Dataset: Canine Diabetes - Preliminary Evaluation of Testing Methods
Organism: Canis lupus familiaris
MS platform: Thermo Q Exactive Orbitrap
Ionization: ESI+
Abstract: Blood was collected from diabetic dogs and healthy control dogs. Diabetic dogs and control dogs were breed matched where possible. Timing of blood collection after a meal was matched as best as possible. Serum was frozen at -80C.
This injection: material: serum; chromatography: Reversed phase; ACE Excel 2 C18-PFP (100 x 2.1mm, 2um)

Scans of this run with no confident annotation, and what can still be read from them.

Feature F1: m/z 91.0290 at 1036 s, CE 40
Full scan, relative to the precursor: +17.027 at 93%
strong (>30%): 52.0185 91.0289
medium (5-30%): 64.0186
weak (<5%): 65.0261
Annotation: Ion formula probably C5H3N2+. May be an in-source fragment. (p = 0.72).
Peak formulas, by exact mass: m/z 91.0289 C5H3N2+ precursor; m/z 64.0186 C4H2N+ (HCN lost); m/z 52.0185 C3H2N+ (C2HN lost)

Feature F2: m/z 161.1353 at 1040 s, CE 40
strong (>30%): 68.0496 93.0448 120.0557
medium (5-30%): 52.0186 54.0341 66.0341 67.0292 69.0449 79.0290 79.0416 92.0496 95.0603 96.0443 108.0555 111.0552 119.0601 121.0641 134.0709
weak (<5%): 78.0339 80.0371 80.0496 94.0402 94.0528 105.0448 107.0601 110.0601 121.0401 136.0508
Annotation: No annotation. The spectrum may be mixed.

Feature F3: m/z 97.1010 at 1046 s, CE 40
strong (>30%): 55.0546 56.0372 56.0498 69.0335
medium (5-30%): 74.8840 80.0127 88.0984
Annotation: Ion formula probably C7H13+. Much of the strong signal is not assigned to this ion. The spectrum may be mixed.

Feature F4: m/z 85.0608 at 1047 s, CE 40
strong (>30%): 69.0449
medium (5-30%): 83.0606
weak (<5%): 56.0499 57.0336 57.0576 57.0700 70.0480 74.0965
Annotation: No annotation. The spectrum may be mixed.

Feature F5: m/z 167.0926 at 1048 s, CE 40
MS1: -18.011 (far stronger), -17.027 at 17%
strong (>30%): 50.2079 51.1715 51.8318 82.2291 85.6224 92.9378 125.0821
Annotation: Ion formula probably C7H11N4O+. A better scan would help confirm this. Much of the strong signal is not assigned to this ion.

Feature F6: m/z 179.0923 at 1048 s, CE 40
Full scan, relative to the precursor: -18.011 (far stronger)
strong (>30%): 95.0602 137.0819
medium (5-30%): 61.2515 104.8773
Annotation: Likely formula C8H10N4O ([M+H]+, ion C8H11N4O+). (p = 0.81).
Chance of each structure for C8H10N4O [M+H]+: Cc1nc(N)nc2c1CCC(=O)N2 (0.12); none of these (0.88)
Peak formulas, by exact mass: m/z 137.0819 C6H9N4+ (C2H2O lost); m/z 95.0602 C5H7N2+ (C3H4N2O lost)

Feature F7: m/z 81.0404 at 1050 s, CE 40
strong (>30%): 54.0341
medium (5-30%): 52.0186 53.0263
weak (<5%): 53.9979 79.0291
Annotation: Not annotated. The spectrum may be mixed.
